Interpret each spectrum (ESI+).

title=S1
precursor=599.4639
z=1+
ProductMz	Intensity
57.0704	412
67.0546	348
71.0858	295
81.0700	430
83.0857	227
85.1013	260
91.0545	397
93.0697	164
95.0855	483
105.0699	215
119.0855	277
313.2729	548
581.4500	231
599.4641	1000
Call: Best ion formula, uncertain: C36H64NaO5+. RT 8.8 min.
Peak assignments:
  m/z 599.4641 C36H64NaO5+ (precursor)
  m/z 313.2729 C19H37O3+
  m/z 119.0855 C9H11+
  m/z 105.0699 C8H9+
  m/z 95.0855 C7H11+
  m/z 93.0697 C7H9+
  m/z 91.0545 C7H7+
  m/z 85.1013 C6H13+
  m/z 83.0857 C6H11+
  m/z 81.0700 C6H9+
  m/z 71.0858 C5H11+
  m/z 67.0546 C5H7+
  m/z 57.0704 C4H9+

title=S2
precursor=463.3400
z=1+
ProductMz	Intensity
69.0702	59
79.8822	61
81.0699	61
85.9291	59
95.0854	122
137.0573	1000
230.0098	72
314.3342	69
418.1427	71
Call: Best ion formula, uncertain: C26H48NaO5+. This ion alone may not settle the call. (p = 0.67). RT 8.8 min.
Peak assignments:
  m/z 137.0573 C6H10NaO2+
  m/z 95.0854 C7H11+
  m/z 81.0699 C6H9+
  m/z 69.0702 C5H9+

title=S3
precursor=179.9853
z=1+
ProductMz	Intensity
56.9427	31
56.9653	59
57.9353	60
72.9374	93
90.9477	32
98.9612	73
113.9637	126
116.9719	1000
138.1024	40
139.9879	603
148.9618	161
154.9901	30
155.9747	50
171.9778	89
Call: Likely iron adduct ion: FeC5H6N3O+. (p = 0.97). RT 8.8 min.

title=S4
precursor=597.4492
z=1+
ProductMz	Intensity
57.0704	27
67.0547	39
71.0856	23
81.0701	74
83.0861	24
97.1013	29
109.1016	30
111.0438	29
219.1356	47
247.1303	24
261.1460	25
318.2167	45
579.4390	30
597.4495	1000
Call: Best ion formula, uncertain: C36H62NaO5+. This ion alone may not settle the call. (p = 0.55). RT 8.9 min.
Peak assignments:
  m/z 597.4495 C36H62NaO5+ (precursor)
  m/z 579.4390 C36H60NaO4+ loss of H2O
  m/z 261.1460 C14H22NaO3+
  m/z 247.1303 C13H20NaO3+
  m/z 219.1356 C12H20NaO2+
  m/z 111.0438 C6H7O2+
  m/z 109.1016 C8H13+
  m/z 97.1013 C7H13+
  m/z 83.0861 C6H11+
  m/z 81.0701 C6H9+
  m/z 71.0856 C5H11+
  m/z 67.0547 C5H7+
  m/z 57.0704 C4H9+

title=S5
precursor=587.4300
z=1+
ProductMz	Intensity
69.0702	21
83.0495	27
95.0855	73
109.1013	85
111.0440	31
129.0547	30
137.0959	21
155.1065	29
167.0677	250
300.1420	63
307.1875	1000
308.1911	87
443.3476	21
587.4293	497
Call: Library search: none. No confident formula. By mass alone: 109.1013 C8H13+, 95.0855 C7H11+. RT 8.9 min.

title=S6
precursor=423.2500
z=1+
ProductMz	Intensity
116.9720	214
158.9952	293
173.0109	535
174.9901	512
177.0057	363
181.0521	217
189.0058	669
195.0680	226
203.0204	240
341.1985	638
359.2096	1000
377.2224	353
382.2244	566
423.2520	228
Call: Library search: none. No confident formula. RT 8.9 min.

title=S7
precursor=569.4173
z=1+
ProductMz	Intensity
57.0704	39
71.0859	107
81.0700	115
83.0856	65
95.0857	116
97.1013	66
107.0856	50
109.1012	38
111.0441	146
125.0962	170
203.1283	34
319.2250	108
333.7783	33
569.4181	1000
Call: Best ion formula, uncertain: C34H58NaO5+. This ion alone may not settle the call. (p = 0.86). RT 8.9 min.
Peak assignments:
  m/z 569.4181 C34H58NaO5+ (precursor)
  m/z 319.2250 C18H32NaO3+
  m/z 203.1283 C10H19O4+
  m/z 125.0962 C8H13O+
  m/z 111.0441 C6H7O2+
  m/z 109.1012 C8H13+
  m/z 107.0856 C8H11+
  m/z 97.1013 C7H13+
  m/z 95.0857 C7H11+
  m/z 83.0856 C6H11+
  m/z 81.0700 C6H9+
  m/z 71.0859 C5H11+
  m/z 57.0704 C4H9+

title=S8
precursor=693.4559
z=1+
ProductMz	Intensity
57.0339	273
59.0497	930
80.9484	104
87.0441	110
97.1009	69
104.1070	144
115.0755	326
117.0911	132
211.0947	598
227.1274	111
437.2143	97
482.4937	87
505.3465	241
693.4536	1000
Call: Best ion formula, uncertain: C37H66NaO10+. RT 8.9 min.
Peak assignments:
  m/z 693.4536 C37H66NaO10+ (precursor)
  m/z 437.2143 C21H34NaO8+
  m/z 227.1274 C12H19O4+
  m/z 211.0947 C9H16NaO4+
  m/z 117.0911 C6H13O2+
  m/z 115.0755 C6H11O2+
  m/z 97.1009 C7H13+
  m/z 87.0441 C4H7O2+
  m/z 59.0497 C3H7O+
  m/z 57.0339 C3H5O+

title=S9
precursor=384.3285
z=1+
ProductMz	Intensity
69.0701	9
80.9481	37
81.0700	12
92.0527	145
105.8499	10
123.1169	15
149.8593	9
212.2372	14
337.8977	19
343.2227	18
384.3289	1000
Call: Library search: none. No confident formula. By mass alone: 123.1169 C9H15+, 81.0700 C6H9+, 69.0701 C5H9+. RT 8.9 min.

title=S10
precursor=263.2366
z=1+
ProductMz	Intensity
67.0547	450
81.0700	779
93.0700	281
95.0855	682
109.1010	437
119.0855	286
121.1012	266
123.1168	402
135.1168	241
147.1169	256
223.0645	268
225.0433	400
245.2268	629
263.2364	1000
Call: Composition C18H31O+; not identified further. Likely class: Fatty Acyls. (p = 1.00). RT 8.9 min.
Peak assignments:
  m/z 263.2364 C18H31O+ (precursor)
  m/z 245.2268 C18H29+ loss of H2O
  m/z 147.1169 C11H15+
  m/z 135.1168 C10H15+
  m/z 123.1168 C9H15+
  m/z 121.1012 C9H13+
  m/z 119.0855 C9H11+
  m/z 109.1010 C8H13+
  m/z 95.0855 C7H11+
  m/z 93.0700 C7H9+
  m/z 81.0700 C6H9+
  m/z 67.0547 C5H7+

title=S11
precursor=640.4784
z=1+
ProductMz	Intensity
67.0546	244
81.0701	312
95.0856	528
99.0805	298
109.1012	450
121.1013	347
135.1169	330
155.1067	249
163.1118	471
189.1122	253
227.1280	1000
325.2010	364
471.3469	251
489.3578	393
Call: Best ion formula, uncertain: C36H66NO8+. (p = 0.69). RT 8.9 min.
Peak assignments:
  m/z 325.2010 C18H29O5+
  m/z 227.1280 C12H19O4+
  m/z 189.1122 C9H17O4+
  m/z 163.1118 C11H15O+
  m/z 155.1067 C9H15O2+
  m/z 135.1169 C10H15+
  m/z 121.1013 C9H13+
  m/z 109.1012 C8H13+
  m/z 99.0805 C6H11O+
  m/z 95.0856 C7H11+
  m/z 81.0701 C6H9+
  m/z 67.0546 C5H7+

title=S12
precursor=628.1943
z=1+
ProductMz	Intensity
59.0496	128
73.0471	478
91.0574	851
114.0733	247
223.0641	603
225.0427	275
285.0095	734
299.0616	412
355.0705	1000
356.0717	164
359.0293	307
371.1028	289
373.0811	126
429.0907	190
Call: Likely siloxane background ion. (p = 0.95). RT 8.9 min.

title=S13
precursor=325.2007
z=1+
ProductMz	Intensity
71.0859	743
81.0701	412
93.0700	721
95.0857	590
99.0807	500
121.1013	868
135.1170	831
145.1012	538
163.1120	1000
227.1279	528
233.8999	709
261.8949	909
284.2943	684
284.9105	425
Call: Best ion formula, uncertain: C18H29O5+. (p = 0.69). RT 8.9 min.
Peak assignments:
  m/z 227.1279 C12H19O4+ loss of C6H10O
  m/z 163.1120 C11H15O+
  m/z 145.1012 C11H13+
  m/z 135.1170 C10H15+
  m/z 121.1013 C9H13+
  m/z 99.0807 C6H11O+
  m/z 95.0857 C7H11+
  m/z 93.0700 C7H9+
  m/z 81.0701 C6H9+
  m/z 71.0859 C5H11+

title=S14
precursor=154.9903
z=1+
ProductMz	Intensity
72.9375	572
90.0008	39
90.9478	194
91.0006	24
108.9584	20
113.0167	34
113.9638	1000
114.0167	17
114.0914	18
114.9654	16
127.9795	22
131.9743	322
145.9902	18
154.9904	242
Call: Likely inorganic or metal-containing ion. (p = 0.80). RT 8.9 min.

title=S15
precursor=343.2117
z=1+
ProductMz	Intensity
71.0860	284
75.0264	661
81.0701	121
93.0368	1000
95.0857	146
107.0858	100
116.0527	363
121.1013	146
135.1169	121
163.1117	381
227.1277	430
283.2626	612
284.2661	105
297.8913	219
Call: Best ion formula, uncertain: C18H31O6+. Much of the strong signal is not assigned to this ion. RT 8.9 min.

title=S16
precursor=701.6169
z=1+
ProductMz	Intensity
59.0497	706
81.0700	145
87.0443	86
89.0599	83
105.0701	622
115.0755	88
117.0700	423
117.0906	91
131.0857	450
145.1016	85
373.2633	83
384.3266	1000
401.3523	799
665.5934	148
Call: Best ion formula, uncertain: C44H81N2O4+. (p = 0.64). RT 8.9 min.
Ranked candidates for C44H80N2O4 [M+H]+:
  CCCCCCC(O)CCCCCCCCCCC(=O)NCc1cccc(CNC(=O)CCCCCCCCCCC(O)CCCCCC)c1 (0.32)
  CCCCCCC(O)CCCCCCCCCCC(=O)NCc1ccc(CNC(=O)CCCCCCCCCCC(O)CCCCCC)cc1 (0.08)
  CCC(O)CCCCCCCCCCCCCCC(=O)NCc1cccc(CNC(=O)CCCCCCCCCCCCCCC(O)CC)c1 (0.03)
  CCCC(O)CCCCCCCCCCCCCC(=O)NCc1cccc(CNC(=O)CCCCCCCCCCCCCC(O)CCC)c1 (0.03)
  not listed (0.54)
Peak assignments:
  m/z 401.3523 C26H45N2O+
  m/z 384.3266 C26H42NO+
  m/z 145.1016 C11H13+
  m/z 131.0857 C10H11+
  m/z 117.0906 C6H13O2+
  m/z 117.0700 C9H9+
  m/z 115.0755 C6H11O2+
  m/z 105.0701 C8H9+
  m/z 87.0443 C4H7O2+
  m/z 81.0700 C6H9+
  m/z 59.0497 C3H7O+

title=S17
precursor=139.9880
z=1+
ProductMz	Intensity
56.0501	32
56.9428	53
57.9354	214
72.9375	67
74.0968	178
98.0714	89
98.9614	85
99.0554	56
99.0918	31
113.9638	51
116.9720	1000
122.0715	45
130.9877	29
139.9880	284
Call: Likely nickel adduct ion: NiC4H6N2+. (p = 0.60). RT 9.0 min.

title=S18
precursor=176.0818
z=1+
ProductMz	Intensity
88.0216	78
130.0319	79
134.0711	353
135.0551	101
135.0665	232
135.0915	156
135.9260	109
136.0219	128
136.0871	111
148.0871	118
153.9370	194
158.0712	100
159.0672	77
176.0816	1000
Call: Composition C9H10N3O+; not identified further. RT 9.0 min.

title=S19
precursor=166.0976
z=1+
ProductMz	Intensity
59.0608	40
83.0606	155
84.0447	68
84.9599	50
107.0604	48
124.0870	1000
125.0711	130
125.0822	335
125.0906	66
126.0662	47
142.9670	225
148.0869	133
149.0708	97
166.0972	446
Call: Ion C8H12N3O+, likely [M+H]+ of C8H11N3O; structure open. (p = 0.87). RT 9.0 min.
Ranked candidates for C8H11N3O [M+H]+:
  N-(2,5-dimethylpyrimidin-4-yl)acetamide, CC(=O)Nc1nc(C)ncc1C (in silico) (0.09)
  CC(=O)Nc1cnc(C)nc1C (in silico) (0.04)
  CC(=O)Nc1nc(C)cnc1C (in silico) (0.04)
  not listed (0.83)
Peak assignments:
  m/z 166.0972 C8H12N3O+ (precursor)
  m/z 149.0708 C8H9N2O+ loss of NH3
  m/z 148.0869 C8H10N3+ loss of H2O
  m/z 126.0662 C5H8N3O+ loss of C3H4
  m/z 125.0711 C6H9N2O+ loss of C2H3N
  m/z 124.0870 C6H10N3+ loss of C2H2O
  m/z 107.0604 C6H7N2+ loss of C2H5NO
  m/z 84.0447 C4H6NO+ loss of C4H6N2
  m/z 83.0606 C4H7N2+ loss of C4H5NO
  m/z 59.0608 C2H7N2+

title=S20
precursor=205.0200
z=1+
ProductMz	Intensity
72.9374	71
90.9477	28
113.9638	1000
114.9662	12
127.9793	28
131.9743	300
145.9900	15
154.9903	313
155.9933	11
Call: Likely inorganic or metal-containing ion. (p = 0.80). RT 9.0 min.

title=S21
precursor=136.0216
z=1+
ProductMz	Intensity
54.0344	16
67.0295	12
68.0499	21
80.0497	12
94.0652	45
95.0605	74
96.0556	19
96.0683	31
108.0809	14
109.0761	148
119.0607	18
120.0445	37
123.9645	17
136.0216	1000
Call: Best ion formula, uncertain: C7H6NS+. The call may need more than this one scan. RT 9.0 min.

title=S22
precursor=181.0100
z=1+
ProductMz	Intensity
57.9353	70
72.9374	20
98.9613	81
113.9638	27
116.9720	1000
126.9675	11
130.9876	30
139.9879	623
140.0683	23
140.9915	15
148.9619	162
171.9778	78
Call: Likely inorganic or metal-containing ion. (p = 0.80). RT 9.0 min.

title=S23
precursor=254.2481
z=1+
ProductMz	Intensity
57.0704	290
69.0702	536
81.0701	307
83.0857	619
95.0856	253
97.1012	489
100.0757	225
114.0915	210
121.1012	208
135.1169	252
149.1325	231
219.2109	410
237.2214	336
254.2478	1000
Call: Ion C16H32NO+, likely [M+H]+ of C16H31NO; structure open. Likely class: Fatty Acyls. (p = 0.75). RT 9.0 min.
Peak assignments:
  m/z 254.2478 C16H32NO+ (precursor)
  m/z 237.2214 C16H29O+ loss of NH3
  m/z 219.2109 C16H27+ loss of H2O + NH3
  m/z 135.1169 C10H15+
  m/z 121.1012 C9H13+
  m/z 114.0915 C6H12NO+
  m/z 100.0757 C5H10NO+
  m/z 97.1012 C7H13+
  m/z 95.0856 C7H11+
  m/z 83.0857 C6H11+
  m/z 81.0701 C6H9+
  m/z 69.0702 C5H9+
  m/z 57.0704 C4H9+

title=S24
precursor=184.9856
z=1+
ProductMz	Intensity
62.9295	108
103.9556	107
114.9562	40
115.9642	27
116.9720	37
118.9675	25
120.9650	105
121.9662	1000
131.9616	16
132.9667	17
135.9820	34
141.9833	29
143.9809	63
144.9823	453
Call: Likely inorganic or metal-containing ion. (p = 0.80). RT 9.1 min.

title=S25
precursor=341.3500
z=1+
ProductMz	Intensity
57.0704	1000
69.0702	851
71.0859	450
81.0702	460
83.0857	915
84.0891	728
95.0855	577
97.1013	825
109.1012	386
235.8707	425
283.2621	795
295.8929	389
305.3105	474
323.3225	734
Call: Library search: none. No confident formula. By mass alone: 109.1012 C8H13+, 97.1013 C7H13+, 95.0855 C7H11+, 83.0857 C6H11+, 81.0702 C6H9+, 71.0859 C5H11+, 69.0702 C5H9+, 57.0704 C4H9+. RT 9.1 min.

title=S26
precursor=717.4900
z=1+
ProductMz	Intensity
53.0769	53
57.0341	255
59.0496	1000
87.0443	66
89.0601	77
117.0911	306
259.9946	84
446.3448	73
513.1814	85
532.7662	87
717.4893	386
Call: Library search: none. No confident formula. By mass alone: 117.0911 C6H13O2+, 89.0601 C4H9O2+, 87.0443 C4H7O2+, 59.0496 C3H7O+, 57.0341 C3H5O+. RT 9.1 min.

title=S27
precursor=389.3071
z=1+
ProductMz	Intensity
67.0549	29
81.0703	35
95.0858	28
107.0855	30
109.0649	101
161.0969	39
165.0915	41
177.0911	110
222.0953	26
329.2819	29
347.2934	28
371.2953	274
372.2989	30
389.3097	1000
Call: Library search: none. No confident formula. By mass alone: 165.0915 C10H13O2+, 109.0649 C7H9O+, 107.0855 C8H11+, 95.0858 C7H11+, 81.0703 C6H9+. RT 9.1 min.

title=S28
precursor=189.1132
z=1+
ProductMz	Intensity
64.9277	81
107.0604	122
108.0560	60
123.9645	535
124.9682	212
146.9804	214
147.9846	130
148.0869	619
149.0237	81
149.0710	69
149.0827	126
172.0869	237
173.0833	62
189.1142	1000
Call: Composition C10H13N4+; not identified further. This scan alone may not settle the call. RT 9.1 min.

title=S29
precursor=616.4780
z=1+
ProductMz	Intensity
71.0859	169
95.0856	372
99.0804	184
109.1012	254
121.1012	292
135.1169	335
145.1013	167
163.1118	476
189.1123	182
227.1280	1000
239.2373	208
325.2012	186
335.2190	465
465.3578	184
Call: Best ion formula, uncertain: C34H66NO8+. RT 9.2 min.
Peak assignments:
  m/z 325.2012 C18H29O5+
  m/z 239.2373 C16H31O+
  m/z 227.1280 C12H19O4+
  m/z 189.1123 C9H17O4+
  m/z 163.1118 C11H15O+
  m/z 145.1013 C11H13+
  m/z 135.1169 C10H15+
  m/z 121.1012 C9H13+
  m/z 109.1012 C8H13+
  m/z 99.0804 C6H11O+
  m/z 95.0856 C7H11+
  m/z 71.0859 C5H11+

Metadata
Species: Mus musculus
Instrument: Q Exactive
Treatment: control (no sleep deprivation)
Health: healthy
Method: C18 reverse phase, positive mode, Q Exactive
Extract: methanol-water (4:1)
Material: serum
Strain: C57BL/6N
Data set: ONR Primary - plasma
Tags: sleep, GNPS, plasma, metabolomics
Accession: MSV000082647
